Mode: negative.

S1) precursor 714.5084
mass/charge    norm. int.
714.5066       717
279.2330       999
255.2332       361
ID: Likely the lipid PE 34:2 (C39H74NO8P, [M-H]-).
Annotated peaks: 714.5066 precursor | 279.2330 C18H31O2- | 255.2332 C16H31O2-

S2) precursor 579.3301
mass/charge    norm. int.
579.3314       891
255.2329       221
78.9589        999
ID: Likely the lipid PA 25:1;O2 (C28H53O10P, [M-H]-).
Annotated peaks: 579.3314 precursor | 255.2329 C16H31O2- | 78.9589 O3P-

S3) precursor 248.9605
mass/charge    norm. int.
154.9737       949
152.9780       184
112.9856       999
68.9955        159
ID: Reads as inorganic or metal-containing ion.

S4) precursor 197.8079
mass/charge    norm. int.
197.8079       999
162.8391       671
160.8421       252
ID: Reads as inorganic or metal-containing ion. A better scan would help confirm this.

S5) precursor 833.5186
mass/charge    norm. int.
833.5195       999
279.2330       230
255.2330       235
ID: Likely formula C43H79O13P ([M-H]-, ion C43H78O13P-). Likely class: Glycerophospholipids. A better scan would help confirm this.
Annotated peaks: 833.5195 precursor | 279.2330 C18H31O2- | 255.2330 C16H31O2-

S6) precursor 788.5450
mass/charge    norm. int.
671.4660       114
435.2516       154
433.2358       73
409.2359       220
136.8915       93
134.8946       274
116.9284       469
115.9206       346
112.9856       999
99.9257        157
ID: Tentative composition C42H79NO10P-. Much of the strong signal is not assigned to this ion.

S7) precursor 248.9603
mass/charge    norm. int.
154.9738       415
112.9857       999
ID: Reads as inorganic or metal-containing ion.

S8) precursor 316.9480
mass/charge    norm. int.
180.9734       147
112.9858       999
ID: Probably not a sample metabolite as such: salt cluster ion, C5HO6F6Na2-.

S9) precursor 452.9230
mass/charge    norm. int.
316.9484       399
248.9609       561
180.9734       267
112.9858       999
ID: Reads as inorganic or metal-containing ion.

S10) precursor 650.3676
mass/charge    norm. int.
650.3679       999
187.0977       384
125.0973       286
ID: A weak lead: PE 26:2;O3, C31H58NO11P, [M-H]-.
Annotated peaks: 650.3679 precursor | 187.0977 C9H15O4- | 125.0973 C8H13O-

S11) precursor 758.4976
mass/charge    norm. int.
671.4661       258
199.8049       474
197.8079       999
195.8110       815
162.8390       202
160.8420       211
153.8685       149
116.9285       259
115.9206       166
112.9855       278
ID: Tentative composition C40H73NO10P-. Much of the strong signal is not assigned to this ion.

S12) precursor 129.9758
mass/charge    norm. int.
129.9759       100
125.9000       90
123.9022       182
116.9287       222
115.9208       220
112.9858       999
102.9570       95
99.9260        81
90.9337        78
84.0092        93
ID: Reads as inorganic or metal-containing ion.

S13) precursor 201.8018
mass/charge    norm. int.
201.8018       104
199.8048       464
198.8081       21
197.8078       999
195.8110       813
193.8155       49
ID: Reads as inorganic or metal-containing ion.

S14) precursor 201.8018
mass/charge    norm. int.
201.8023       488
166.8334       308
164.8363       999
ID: Reads as inorganic or metal-containing ion. A better scan would help confirm this.

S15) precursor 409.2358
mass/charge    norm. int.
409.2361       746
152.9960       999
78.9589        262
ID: The ion is C19H38O7P-. Likely class: Glycerophospholipids. May be an in-source fragment.
Annotated peaks: 409.2361 precursor | 152.9960 C3H6O5P- | 78.9589 O3P-

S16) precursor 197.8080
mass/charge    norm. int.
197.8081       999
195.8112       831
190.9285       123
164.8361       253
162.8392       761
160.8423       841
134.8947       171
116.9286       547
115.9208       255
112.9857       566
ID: Reads as inorganic or metal-containing ion.

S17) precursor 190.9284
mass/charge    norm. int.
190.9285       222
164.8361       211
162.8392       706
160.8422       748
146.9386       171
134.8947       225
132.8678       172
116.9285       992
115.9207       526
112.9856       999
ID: Reads as inorganic or metal-containing ion.

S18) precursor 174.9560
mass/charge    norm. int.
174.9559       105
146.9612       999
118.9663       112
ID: Probably not a sample metabolite as such: calcium adduct ion, CaC3H3O6-.

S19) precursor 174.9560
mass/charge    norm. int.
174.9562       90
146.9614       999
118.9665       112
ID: Probably not a sample metabolite as such: calcium adduct ion, CaC3H3O6-.

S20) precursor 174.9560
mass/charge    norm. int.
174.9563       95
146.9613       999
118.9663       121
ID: Probably not a sample metabolite as such: calcium adduct ion, CaC3H3O6-.

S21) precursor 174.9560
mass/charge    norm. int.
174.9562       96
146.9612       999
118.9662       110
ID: Probably not a sample metabolite as such: calcium adduct ion, CaC3H3O6-.

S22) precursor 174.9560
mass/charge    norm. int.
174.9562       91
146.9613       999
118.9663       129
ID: Probably not a sample metabolite as such: calcium adduct ion, CaC3H3O6-.

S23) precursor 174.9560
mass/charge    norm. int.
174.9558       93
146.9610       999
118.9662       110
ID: Probably not a sample metabolite as such: calcium adduct ion, CaC3H3O6-.

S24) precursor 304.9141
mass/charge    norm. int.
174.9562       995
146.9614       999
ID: Reads as inorganic or metal-containing ion. A better scan would help confirm this.

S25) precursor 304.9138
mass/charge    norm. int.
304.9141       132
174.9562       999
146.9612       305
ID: Reads as inorganic or metal-containing ion. A better scan would help confirm this.

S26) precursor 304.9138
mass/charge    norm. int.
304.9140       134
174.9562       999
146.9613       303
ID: Reads as inorganic or metal-containing ion. A better scan would help confirm this.

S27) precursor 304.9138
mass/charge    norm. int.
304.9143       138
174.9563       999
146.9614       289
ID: Reads as inorganic or metal-containing ion. A better scan would help confirm this.

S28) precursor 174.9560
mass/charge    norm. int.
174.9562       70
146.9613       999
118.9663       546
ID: Probably not a sample metabolite as such: calcium adduct ion, CaC3H3O6-. A better scan would help confirm this.

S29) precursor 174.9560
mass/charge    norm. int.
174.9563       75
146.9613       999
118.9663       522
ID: Probably not a sample metabolite as such: calcium adduct ion, CaC3H3O6-. A better scan would help confirm this.

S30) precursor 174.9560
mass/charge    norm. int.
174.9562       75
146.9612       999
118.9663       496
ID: Probably not a sample metabolite as such: calcium adduct ion, CaC3H3O6-. A better scan would help confirm this.

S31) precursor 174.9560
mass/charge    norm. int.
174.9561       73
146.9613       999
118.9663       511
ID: Probably not a sample metabolite as such: calcium adduct ion, CaC3H3O6-. A better scan would help confirm this.

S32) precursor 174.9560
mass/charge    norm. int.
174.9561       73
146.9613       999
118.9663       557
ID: Probably not a sample metabolite as such: calcium adduct ion, CaC3H3O6-. A better scan would help confirm this.

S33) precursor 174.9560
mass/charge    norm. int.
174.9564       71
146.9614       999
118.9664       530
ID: Probably not a sample metabolite as such: calcium adduct ion, CaC3H3O6-. A better scan would help confirm this.

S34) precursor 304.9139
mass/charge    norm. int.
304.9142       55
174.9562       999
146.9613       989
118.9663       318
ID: Reads as inorganic or metal-containing ion.
